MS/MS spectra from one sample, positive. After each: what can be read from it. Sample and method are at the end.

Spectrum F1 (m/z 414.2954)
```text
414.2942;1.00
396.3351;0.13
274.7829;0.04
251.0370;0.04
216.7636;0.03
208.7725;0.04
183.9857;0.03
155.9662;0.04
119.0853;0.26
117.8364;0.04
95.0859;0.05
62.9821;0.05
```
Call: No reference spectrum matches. No formula scored well. Low-mass fragments fit 119.0853 C9H11+, 95.0859 C7H11+. Observed at 8.2 min.

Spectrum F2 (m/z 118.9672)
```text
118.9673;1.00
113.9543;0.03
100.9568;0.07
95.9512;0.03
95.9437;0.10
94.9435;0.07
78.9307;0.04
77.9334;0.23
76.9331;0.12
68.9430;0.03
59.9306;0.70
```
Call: Likely inorganic or metal-containing ion. Confidence 0.80. Observed at 12.0 min.

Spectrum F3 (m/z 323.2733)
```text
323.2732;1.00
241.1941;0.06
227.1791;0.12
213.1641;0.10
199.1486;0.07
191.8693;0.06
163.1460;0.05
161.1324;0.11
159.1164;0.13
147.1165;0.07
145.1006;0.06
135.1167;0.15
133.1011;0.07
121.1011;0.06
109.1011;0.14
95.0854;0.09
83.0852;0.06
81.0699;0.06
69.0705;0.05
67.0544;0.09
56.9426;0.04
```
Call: Ion formula probably C24H35+. Confidence 0.56. Observed at 8.4 min.
Peak assignments: m/z 67.0544 C5H7+ | m/z 69.0705 C5H9+ | m/z 81.0699 C6H9+ | m/z 83.0852 C6H11+ | m/z 95.0854 C7H11+ | m/z 109.1011 C8H13+ | m/z 121.1011 C9H13+ | m/z 133.1011 C10H13+ | m/z 135.1167 C10H15+ | m/z 145.1006 C11H13+ | m/z 147.1165 C11H15+ | m/z 159.1164 C12H15+ | m/z 161.1324 C12H17+ | m/z 199.1486 C15H19+ | m/z 213.1641 C16H21+ | m/z 227.1791 C17H23+ | m/z 241.1941 C18H25+ | m/z 323.2732 C24H35+ (precursor)

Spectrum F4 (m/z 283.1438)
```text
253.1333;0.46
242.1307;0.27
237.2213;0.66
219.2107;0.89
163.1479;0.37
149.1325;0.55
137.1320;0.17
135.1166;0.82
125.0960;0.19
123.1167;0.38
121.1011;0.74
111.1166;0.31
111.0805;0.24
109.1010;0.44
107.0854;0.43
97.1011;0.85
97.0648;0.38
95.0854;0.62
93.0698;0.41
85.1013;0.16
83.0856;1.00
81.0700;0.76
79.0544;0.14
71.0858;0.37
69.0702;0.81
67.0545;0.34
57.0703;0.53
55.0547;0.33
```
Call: Composition C17H19N2O2+; not identified further. A better scan would help confirm this. Confidence 0.97. Observed at 7.6 min.
Peak assignments: m/z 55.0547 C4H7+ | m/z 57.0703 C4H9+ | m/z 67.0545 C5H7+ | m/z 69.0702 C5H9+ | m/z 71.0858 C5H11+ | m/z 79.0544 C6H7+ | m/z 81.0700 C6H9+ | m/z 83.0856 C6H11+ | m/z 85.1013 C6H13+ | m/z 93.0698 C7H9+ | m/z 95.0854 C7H11+ | m/z 97.0648 C6H9O+ | m/z 97.1011 C7H13+ | m/z 107.0854 C8H11+ | m/z 109.1010 C8H13+ | m/z 111.0805 C7H11O+ | m/z 121.1011 C9H13+ | m/z 123.1167 C9H15+ | m/z 125.0960 C8H13O+ | m/z 135.1166 C10H15+ | m/z 242.1307 C16H18O2+• | m/z 253.1333 C16H17N2O+

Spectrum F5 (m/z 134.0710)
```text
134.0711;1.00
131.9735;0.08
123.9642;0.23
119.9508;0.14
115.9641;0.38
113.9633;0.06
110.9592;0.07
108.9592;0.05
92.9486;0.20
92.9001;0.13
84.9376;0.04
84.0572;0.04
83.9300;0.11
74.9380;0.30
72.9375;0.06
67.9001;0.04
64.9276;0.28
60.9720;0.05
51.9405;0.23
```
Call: Likely inorganic or metal-containing ion. Confidence 0.80. Observed at 12.2 min.

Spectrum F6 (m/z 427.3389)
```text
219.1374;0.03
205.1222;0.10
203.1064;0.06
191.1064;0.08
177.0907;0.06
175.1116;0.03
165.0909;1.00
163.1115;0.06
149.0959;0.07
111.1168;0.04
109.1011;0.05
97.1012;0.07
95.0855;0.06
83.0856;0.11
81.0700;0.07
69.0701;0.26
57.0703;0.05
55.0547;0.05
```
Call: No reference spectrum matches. No formula scored well. Low-mass fragments fit 165.0909 C10H13O2+, 163.1115 C11H15O+, 149.0959 C10H13O+, 97.1012 C7H13+, 95.0855 C7H11+, 83.0856 C6H11+, 81.0700 C6H9+, 69.0701 C5H9+, 57.0703 C4H9+, 55.0547 C4H7+. Observed at 8.1 min.

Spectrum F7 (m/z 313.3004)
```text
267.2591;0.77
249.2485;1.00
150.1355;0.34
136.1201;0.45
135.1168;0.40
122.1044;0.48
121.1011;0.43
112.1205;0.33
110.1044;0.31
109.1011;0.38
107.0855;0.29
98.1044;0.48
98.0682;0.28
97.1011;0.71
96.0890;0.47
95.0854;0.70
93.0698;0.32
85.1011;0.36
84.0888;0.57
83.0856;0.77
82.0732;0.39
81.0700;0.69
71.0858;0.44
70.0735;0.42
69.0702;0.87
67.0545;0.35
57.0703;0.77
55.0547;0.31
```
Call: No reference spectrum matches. No formula scored well. Neutral losses: C2H6O to 267.2591. Low-mass fragments fit 109.1011 C8H13+, 107.0855 C8H11+, 97.1011 C7H13+, 95.0854 C7H11+, 93.0698 C7H9+, 85.1011 C6H13+, 83.0856 C6H11+, 81.0700 C6H9+, 71.0858 C5H11+, 69.0702 C5H9+, 67.0545 C5H7+, 57.0703 C4H9+, 55.0547 C4H7+. Observed at 8.3 min.

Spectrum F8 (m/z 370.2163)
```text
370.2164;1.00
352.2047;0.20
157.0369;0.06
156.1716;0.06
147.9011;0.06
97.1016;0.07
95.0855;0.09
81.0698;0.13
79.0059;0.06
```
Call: Ion formula probably C26H28NO+. Confidence 0.50. Observed at 7.7 min.
Peak assignments: m/z 79.0059 C4HNO+• | m/z 81.0698 C6H9+ | m/z 95.0855 C7H11+ | m/z 97.1016 C7H13+ | m/z 352.2047 C26H26N+ | m/z 370.2164 C26H28NO+ (precursor)

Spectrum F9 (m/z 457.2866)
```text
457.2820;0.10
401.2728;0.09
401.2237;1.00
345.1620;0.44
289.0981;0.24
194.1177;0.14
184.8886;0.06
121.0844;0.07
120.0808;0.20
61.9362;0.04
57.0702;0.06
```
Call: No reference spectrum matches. No formula scored well. Neutral losses: C4H8 to 401.2237. Low-mass fragments fit 120.0808 C8H10N+, 57.0702 C4H9+. Observed at 8.7 min.

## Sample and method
Source given for the study: environmental samples
Mass spectrometer: Q Exactive
Run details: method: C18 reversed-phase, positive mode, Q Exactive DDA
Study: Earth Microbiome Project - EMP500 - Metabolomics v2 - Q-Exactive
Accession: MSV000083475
